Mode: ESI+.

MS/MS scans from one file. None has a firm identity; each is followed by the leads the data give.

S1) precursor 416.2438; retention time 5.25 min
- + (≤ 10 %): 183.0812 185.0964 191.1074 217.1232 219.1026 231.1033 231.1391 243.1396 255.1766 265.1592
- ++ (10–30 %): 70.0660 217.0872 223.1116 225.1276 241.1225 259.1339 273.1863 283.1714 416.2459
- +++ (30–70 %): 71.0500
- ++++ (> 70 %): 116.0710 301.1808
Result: Likely formula C24H33NO5 ([M+H]+, ion C24H34NO5+).
Peak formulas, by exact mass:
416.2459 precursor
301.1808 C19H25O3+
265.1592 C19H21O+
259.1339 C16H19O3+
241.1225 C16H17O2+
225.1276 C16H17O+
223.1116 C16H15O+
219.1026 C13H15O3+
217.1232 C14H17O2+
191.1074 C12H15O2+
185.0964 C13H13O+
183.0812 C13H11O+
116.0710 C5H10NO2+
71.0500 C4H7O+
70.0660 C4H8N+

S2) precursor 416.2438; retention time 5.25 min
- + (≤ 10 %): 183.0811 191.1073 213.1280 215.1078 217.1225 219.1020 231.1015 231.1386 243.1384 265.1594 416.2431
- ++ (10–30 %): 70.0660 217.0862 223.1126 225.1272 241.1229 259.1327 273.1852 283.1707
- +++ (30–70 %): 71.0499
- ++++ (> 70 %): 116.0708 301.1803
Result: Likely formula C24H33NO5 ([M+H]+, ion C24H34NO5+).
Peak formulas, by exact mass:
416.2431 precursor
301.1803 C19H25O3+
273.1852 C18H25O2+
265.1594 C19H21O+
259.1327 C16H19O3+
243.1384 C16H19O2+
241.1229 C16H17O2+
231.1386 C15H19O2+
231.1015 C14H15O3+
225.1272 C16H17O+
223.1126 C16H15O+
219.1020 C13H15O3+
217.1225 C14H17O2+
217.0862 C13H13O3+
213.1280 C15H17O+
191.1073 C12H15O2+
183.0811 C13H11O+
116.0708 C5H10NO2+
71.0499 C4H7O+
70.0660 C4H8N+

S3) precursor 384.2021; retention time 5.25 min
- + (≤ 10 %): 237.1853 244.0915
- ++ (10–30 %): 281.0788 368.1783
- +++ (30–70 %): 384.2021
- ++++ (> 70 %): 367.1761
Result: Neutral losses: NH3 to 367.1761. Tentative formulas, best first: C19H30NO7+, score 0.70. If right, neutral C19H26O7, [M+NH4]+. If C19H30NO7+: fragment formulas: 367.1761 C19H27O7+, 237.1853 C15H25O2+.

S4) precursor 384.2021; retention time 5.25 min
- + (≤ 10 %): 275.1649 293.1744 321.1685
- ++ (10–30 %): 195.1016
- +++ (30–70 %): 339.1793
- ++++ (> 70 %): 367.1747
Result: Tentative composition C19H30NO7+.
Peak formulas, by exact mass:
367.1747 C19H27O7+
339.1793 C18H27O6+
293.1744 C17H25O4+
275.1649 C17H23O3+
195.1016 C11H15O3+

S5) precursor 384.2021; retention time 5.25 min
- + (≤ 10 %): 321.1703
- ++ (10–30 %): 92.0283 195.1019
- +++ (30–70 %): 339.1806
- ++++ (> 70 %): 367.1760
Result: Tentative composition C19H30NO7+.
Peak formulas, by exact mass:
367.1760 C19H27O7+
339.1806 C18H27O6+
321.1703 C18H25O5+
195.1019 C11H15O3+

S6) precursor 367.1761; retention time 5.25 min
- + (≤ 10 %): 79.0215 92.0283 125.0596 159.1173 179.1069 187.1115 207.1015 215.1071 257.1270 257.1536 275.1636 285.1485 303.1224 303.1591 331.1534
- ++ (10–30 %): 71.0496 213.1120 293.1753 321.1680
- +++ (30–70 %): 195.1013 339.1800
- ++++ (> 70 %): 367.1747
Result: Neutral losses: CH2O2 + H2O to 303.1591, C2H2O3 to 293.1753. Low-mass fragments fit 159.1173 C12H15+, 125.0596 C7H9O2+, 71.0496 C4H7O+.

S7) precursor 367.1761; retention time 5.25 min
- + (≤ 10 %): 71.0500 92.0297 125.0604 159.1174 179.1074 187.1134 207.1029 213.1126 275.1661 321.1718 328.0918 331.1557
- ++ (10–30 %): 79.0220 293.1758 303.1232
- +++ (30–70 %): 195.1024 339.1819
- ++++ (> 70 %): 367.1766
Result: Neutral losses: CO to 339.1819, 2 H2O to 331.1557, CH2O2 to 321.1718, C2H2O3 to 293.1758.

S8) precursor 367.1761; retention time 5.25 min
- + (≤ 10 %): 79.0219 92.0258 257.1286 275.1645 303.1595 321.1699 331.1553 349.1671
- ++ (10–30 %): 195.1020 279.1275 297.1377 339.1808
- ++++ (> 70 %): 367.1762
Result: Neutral losses: CO to 339.1808, 2 H2O to 331.1553, CH2O2 to 321.1699, CH2O2 + H2O to 303.1595.

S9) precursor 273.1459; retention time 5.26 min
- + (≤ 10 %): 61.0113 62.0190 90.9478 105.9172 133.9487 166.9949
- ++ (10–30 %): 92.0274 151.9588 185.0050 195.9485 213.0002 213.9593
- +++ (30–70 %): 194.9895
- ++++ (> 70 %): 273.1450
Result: Ion formula C15H22NaO3+; adduct and structure open. Another ion of the same compound would help confirm this. Some main peaks are unassigned, so the spectrum may be mixed.

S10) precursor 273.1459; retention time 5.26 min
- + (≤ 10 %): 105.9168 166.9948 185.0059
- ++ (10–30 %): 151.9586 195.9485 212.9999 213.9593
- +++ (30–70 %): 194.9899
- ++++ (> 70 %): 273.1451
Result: Ion formula C15H22NaO3+; adduct and structure open. Another ion of the same compound would help confirm this. Some main peaks are unassigned, so the spectrum may be mixed.

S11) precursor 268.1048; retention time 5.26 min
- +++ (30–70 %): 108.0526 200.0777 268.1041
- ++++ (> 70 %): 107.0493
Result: Ion formula C17H15O3+; adduct and structure open. The selected precursor is its M+1 isotope peak.

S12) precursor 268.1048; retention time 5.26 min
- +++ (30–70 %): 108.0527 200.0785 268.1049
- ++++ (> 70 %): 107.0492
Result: Ion formula C17H15O3+; adduct and structure open. The selected precursor is its M+1 isotope peak.

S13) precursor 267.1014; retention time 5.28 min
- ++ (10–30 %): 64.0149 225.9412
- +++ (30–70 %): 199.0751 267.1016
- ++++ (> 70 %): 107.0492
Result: Tentative composition C17H15O3+.
Peak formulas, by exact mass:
267.1016 precursor
199.0751 C13H11O2+
107.0492 C7H7O+

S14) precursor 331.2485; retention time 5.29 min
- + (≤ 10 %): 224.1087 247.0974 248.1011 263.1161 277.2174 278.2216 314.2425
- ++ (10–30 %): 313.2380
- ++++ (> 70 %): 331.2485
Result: Tentative composition C18H35O5+. A better scan would help confirm this.

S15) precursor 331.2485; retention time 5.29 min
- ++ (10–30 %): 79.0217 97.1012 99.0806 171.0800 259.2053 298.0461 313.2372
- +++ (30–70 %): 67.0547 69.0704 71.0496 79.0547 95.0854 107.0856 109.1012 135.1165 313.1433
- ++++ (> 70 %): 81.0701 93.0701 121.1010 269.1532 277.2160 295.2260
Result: Tentative composition C18H35O5+.
Peak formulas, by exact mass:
313.2372 C18H33O4+
295.2260 C18H31O3+
277.2160 C18H29O2+
259.2053 C18H27O+
135.1165 C10H15+
121.1010 C9H13+
109.1012 C8H13+
107.0856 C8H11+
99.0806 C6H11O+
97.1012 C7H13+
95.0854 C7H11+
93.0701 C7H9+
81.0701 C6H9+
79.0547 C6H7+
71.0496 C4H7O+
69.0704 C5H9+
67.0547 C5H7+

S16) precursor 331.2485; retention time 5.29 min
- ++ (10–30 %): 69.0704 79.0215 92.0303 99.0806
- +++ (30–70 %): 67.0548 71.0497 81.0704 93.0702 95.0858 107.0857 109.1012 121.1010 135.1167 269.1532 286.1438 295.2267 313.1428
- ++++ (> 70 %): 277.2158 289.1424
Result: Tentative composition C18H35O5+.
Peak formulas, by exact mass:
295.2267 C18H31O3+
277.2158 C18H29O2+
135.1167 C10H15+
121.1010 C9H13+
109.1012 C8H13+
107.0857 C8H11+
99.0806 C6H11O+
95.0858 C7H11+
93.0702 C7H9+
81.0704 C6H9+
71.0497 C4H7O+
69.0704 C5H9+
67.0548 C5H7+

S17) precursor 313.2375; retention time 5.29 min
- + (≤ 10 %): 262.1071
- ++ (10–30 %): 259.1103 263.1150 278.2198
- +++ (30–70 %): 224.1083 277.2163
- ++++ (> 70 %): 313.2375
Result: Tentative composition C18H33O4+.

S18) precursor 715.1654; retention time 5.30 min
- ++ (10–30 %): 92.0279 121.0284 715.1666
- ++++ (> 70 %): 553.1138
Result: Tentative composition C37H31O15+.
Peak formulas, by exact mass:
715.1666 precursor
553.1138 C31H21O10+
121.0284 C7H5O2+
Possible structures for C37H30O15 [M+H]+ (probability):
0.13 O=C1C=C(c2ccc(O)c(O)c2)Cc2c1c(O)cc(OC1OC(CO)C(O)C(O)C1O)c2-c1c(-c2ccc(O)cc2)oc2cc(O)cc(O)c2c1=O
0.87 not listed

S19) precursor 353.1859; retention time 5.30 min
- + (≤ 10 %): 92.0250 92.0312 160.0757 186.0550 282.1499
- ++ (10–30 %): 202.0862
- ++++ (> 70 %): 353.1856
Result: Likely formula C21H24N2O3 ([M+H]+, ion C21H25N2O3+).
Peak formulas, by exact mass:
353.1856 precursor
202.0862 C12H12NO2+
186.0550 C11H8NO2+
160.0757 C10H10NO+
92.0250 C6H4O+•

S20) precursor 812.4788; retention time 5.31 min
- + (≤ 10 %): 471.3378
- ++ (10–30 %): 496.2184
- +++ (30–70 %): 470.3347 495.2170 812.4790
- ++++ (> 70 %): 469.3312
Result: Likely formula C42H66O14 ([M+NH4]+, ion C42H70NO14+).

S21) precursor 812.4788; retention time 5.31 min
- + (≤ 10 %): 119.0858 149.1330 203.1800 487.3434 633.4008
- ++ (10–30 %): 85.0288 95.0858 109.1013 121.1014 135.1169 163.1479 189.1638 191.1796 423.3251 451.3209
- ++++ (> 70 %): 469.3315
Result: [M+NH4]+ of C42H66O14; probably CC1CCC2(C(=O)OC3OC(CO)C(O)C(O)C3O)CCC3(C(=O)O)C(=CCC4C5(C)CCC(OC6OC(C)C(O)C(O)C6O)C(C)(C)C5CCC43C)C2C1C or a near isomer. Class: Prenol lipids.
Peak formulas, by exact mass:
633.4008 C36H57O9+
487.3434 C30H47O5+
469.3315 C30H45O4+
451.3209 C30H43O3+
423.3251 C29H43O2+
203.1800 C15H23+
191.1796 C14H23+
189.1638 C14H21+
163.1479 C12H19+
149.1330 C11H17+
135.1169 C10H15+
121.1014 C9H13+
119.0858 C9H11+
109.1013 C8H13+
95.0858 C7H11+
85.0288 C4H5O2+

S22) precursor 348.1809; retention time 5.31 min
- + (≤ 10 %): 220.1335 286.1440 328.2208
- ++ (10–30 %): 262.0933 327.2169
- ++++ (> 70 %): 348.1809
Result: Tentative composition C19H26NO5+. A better scan would help confirm this.
